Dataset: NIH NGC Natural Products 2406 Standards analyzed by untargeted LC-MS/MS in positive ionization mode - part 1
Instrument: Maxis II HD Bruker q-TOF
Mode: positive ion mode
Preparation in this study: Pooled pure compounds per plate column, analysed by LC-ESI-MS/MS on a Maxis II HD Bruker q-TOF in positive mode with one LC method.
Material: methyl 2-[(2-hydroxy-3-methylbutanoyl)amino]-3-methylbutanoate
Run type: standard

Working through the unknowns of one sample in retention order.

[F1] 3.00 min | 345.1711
79.025 = 301
87.946 = 187
107.049 = 999 [C7H7O+]
110.033 = 85
117.066 = 130
121.046 = 97
123.050 = 273
133.067 = 880 [C9H9O+]
138.030 = 149
144.945 = 85
147.079 = 341 [C10H11O+]
153.056 = 954 [C8H9O3+]
171.089 = 90
212.959 = 75
231.144 = 99
231.177 = 355
235.131 = 107 [C14H19O3+]
316.018 = 110
Annotation: Best ion formula, uncertain: C20H25O5+.
Candidates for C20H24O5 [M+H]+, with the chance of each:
  COC(CCc1ccc(O)cc1)CC(=O)CCc1ccc(O)c(O)c1: 8%
  COc1c(O)cc(CCC(=O)CCCCc2ccc(O)cc2)cc1O (in silico): 4%
  something else: 88%

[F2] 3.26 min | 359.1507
151.039 = 211 [C8H7O3+]
161.060 = 122 [C10H9O2+]
163.040 = 75 [C9H7O3+]
189.053 = 160 [C11H9O3+]
215.070 = 76 [C13H11O3+]
227.072 = 161 [C14H11O3+]
228.077 = 159
243.103 = 273 [C15H15O3+]
257.081 = 96 [C15H13O4+]
271.061 = 89 [C15H11O5+ loss of C5H12O]
271.097 = 416 [C16H15O4+ loss of C4H8O2]
272.072 = 79
272.100 = 79
273.076 = 186 [C15H13O5+ loss of C5H10O]
285.078 = 524 [C16H13O5+ loss of C4H10O]
286.083 = 87
327.125 = 999 [C19H19O5+ loss of CH4O]
328.131 = 137
Annotation: [M+H]+ of C20H22O6; best candidate, uncertain: Aspergillusether B, CC=C(C)c1cc(O)c(C)c(O)c1Oc1cc(O)cc(C)c1C(=O)OC. Likely class: Benzene and substituted derivatives.
Candidates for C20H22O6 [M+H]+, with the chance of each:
  Aspergillusether B, CC=C(C)c1cc(O)c(C)c(O)c1Oc1cc(O)cc(C)c1C(=O)OC: 57%
  something else: 43%

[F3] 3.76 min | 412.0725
83.011 = 92 [C4H3O2+]
184.999 = 78 [C8H6ClO3+]
211.072 = 78
225.092 = 80 [C15H13O2+]
240.111 = 76
247.051 = 97
275.048 = 235
275.083 = 144 [C16H16ClO2+]
289.062 = 80 [C16H14ClO3+]
303.039 = 100 [C16H12ClO4+]
303.080 = 187 [C17H16ClO3+]
317.057 = 74 [C17H14ClO4+ loss of C2H6ClNO]
331.072 = 162 [C18H16ClO4+ loss of CH4ClNO]
339.020 = 239 [C16H13Cl2O4+ loss of C3H7NO]
341.001 = 177
359.069 = 180
395.046 = 999 [C19H17Cl2O5+ loss of NH3]
396.042 = 111 [C18H16Cl2NO5+ loss of CH4]
Annotation: [M+NH4]+ of C19H16Cl2O5; a weak lead is Ustin II, CC=C(C)c1c(Cl)c(O)c(C)c2c1Oc1cc(O)c(Cl)c(C)c1C(=O)O2 or something close to it.
Candidates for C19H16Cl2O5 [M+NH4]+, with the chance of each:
  Ustin II, CC=C(C)c1c(Cl)c(O)c(C)c2c1Oc1cc(O)c(Cl)c(C)c1C(=O)O2: 19%
  4,7-dichlorounguinol, CC=C(C)c1c(Cl)c(O)c(C)c2c1Oc1c(Cl)c(O)cc(C)c1C(=O)O2: 4%
  something else: 77%
